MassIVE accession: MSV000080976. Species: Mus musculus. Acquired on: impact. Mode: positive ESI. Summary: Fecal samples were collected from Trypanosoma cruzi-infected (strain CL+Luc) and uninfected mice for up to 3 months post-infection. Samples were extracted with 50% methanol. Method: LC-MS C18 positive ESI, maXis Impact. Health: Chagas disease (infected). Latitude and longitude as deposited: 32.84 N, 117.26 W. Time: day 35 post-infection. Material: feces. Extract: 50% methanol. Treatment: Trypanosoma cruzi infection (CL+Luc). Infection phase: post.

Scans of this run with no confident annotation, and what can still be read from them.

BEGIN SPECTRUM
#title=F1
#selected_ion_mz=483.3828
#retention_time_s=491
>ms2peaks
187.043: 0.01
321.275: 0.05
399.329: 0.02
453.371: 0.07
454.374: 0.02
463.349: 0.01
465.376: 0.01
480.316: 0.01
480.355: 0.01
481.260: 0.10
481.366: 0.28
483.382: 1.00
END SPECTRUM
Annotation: Tentative composition C30H52NaO3+. A better scan would help confirm this.

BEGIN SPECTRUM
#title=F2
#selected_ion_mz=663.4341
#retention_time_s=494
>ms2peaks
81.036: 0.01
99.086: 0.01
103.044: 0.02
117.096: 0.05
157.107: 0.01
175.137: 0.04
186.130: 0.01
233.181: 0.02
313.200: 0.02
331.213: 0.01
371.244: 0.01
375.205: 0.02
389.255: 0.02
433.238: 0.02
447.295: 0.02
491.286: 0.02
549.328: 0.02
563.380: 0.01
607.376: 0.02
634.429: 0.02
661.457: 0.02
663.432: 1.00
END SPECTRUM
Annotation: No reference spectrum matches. No confident formula. Neutral losses: C4H8 to 607.376.

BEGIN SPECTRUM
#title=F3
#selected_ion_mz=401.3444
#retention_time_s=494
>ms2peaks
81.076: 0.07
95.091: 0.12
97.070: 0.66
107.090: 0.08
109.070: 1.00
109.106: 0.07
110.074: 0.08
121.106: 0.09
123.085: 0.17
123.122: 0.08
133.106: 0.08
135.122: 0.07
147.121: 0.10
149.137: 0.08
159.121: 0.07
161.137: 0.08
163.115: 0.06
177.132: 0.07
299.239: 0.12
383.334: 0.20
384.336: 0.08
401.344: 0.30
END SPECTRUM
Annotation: Ion C27H45O2+, likely [M+H]+ of C27H44O2; structure open. Some main peaks are unassigned, so the spectrum may be mixed.

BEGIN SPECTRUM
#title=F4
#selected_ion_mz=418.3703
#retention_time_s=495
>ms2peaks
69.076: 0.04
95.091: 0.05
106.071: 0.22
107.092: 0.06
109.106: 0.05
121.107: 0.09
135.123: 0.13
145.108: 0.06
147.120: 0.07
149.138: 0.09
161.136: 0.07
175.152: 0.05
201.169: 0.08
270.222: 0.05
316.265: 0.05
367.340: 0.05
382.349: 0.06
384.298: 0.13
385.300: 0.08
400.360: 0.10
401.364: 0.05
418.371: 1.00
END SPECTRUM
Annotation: Tentative composition C27H48NO2+.

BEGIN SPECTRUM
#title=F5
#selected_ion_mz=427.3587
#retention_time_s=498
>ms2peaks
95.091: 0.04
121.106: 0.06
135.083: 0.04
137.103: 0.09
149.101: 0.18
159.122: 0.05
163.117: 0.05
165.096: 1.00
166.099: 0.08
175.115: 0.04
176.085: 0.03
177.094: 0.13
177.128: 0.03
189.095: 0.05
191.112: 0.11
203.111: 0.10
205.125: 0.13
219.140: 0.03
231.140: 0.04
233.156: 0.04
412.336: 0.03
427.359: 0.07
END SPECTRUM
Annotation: Ion formula C29H47O2+; adduct and structure open. A better scan would help confirm this. Some main peaks are unassigned, so the spectrum may be mixed.

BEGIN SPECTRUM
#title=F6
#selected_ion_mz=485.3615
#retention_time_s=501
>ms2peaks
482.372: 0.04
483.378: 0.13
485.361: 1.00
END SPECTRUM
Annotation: Ion formula C29H50NaO4+; adduct and structure open. This ion alone may not settle the call.

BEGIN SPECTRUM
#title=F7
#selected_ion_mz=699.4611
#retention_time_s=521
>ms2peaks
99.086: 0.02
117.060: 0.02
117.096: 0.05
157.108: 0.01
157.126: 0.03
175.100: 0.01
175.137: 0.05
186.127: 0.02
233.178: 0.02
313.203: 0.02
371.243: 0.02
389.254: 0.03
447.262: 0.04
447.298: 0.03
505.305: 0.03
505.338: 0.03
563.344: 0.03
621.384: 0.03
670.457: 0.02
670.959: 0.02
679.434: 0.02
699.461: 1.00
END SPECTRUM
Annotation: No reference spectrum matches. No confident formula.

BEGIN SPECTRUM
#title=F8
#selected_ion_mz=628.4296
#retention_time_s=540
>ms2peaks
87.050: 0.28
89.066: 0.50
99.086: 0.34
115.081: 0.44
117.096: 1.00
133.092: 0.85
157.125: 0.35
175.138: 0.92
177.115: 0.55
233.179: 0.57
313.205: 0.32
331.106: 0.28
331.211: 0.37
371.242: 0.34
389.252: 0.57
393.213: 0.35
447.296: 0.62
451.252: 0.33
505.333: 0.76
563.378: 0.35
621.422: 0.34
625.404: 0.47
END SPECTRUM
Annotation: Likely siloxane background ion. A better scan would help confirm this.

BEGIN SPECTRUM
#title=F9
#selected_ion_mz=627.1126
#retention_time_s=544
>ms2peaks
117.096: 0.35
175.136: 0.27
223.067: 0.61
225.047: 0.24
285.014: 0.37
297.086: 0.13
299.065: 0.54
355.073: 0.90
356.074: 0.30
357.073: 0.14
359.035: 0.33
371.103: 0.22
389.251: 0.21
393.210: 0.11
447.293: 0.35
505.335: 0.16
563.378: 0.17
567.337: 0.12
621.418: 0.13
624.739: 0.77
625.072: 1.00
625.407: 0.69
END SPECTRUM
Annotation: Likely siloxane background ion.

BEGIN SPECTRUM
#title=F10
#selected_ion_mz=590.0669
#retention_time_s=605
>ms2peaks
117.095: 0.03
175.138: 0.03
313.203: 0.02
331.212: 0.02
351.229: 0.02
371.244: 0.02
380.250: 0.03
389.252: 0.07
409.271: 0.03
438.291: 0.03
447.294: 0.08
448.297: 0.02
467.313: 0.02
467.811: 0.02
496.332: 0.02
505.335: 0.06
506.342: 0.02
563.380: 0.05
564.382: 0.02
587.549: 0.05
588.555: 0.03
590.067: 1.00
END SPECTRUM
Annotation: Likely inorganic or metal-containing ion. A better scan would help confirm this.

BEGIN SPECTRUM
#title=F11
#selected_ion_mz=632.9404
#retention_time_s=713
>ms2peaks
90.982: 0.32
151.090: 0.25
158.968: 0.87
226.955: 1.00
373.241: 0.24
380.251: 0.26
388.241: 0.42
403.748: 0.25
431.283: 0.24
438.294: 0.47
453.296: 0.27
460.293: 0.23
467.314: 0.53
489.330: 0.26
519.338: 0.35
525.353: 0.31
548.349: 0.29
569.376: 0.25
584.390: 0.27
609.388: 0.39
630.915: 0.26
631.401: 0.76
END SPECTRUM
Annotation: Likely inorganic or metal-containing ion. A better scan would help confirm this.

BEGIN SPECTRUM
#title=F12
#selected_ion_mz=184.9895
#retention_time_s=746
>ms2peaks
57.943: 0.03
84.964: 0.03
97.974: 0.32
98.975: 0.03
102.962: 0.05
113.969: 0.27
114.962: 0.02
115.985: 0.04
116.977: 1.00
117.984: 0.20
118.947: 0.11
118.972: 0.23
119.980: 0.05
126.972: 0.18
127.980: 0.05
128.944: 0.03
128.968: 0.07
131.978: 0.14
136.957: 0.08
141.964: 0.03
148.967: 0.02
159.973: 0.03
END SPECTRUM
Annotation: Likely inorganic or metal-containing ion.
